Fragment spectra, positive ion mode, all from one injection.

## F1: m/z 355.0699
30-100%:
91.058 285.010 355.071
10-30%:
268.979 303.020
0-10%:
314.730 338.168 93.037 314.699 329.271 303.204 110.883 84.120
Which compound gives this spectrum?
Likely siloxane background ion. Eluted at 0.0 min.

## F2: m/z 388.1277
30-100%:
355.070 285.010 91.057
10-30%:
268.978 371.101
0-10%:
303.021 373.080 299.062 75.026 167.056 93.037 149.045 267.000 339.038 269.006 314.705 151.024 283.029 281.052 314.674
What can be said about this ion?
Likely siloxane background ion. Eluted at 0.1 min.

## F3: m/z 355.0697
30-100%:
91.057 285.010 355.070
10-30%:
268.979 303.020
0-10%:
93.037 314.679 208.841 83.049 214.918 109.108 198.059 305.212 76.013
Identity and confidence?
Likely siloxane background ion. Eluted at 0.4 min.

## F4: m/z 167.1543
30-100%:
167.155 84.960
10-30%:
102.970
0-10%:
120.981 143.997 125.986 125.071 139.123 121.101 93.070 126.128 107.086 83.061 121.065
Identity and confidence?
Composition C10H19N2+; not identified further. A better scan would help confirm this. Eluted at 0.5 min.

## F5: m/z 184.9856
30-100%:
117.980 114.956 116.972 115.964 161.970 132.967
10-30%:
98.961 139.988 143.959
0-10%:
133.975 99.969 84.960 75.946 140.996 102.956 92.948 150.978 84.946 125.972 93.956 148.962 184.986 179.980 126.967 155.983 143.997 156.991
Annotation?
Likely inorganic or metal-containing ion. Eluted at 0.6 min.

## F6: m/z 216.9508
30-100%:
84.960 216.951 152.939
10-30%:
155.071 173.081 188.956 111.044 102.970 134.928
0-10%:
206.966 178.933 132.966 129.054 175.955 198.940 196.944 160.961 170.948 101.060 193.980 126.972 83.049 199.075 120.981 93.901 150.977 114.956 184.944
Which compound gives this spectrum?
Likely inorganic or metal-containing ion. A better scan would help confirm this. Eluted at 0.6 min.

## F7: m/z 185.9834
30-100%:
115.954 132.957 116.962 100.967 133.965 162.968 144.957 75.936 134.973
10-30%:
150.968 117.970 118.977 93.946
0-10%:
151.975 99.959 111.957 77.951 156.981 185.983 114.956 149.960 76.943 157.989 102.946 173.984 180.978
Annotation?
Likely inorganic or metal-containing ion. Eluted at 0.6 min.

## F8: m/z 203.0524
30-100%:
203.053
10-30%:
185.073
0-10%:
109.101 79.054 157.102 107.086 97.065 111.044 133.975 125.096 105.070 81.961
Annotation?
Ion formula probably C6H12NaO6+. A better scan would help confirm this. Eluted at 0.6 min.

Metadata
Mass spectrometer: Q Exactive
Run type: pooled QC
Method: Q Exactive
Study: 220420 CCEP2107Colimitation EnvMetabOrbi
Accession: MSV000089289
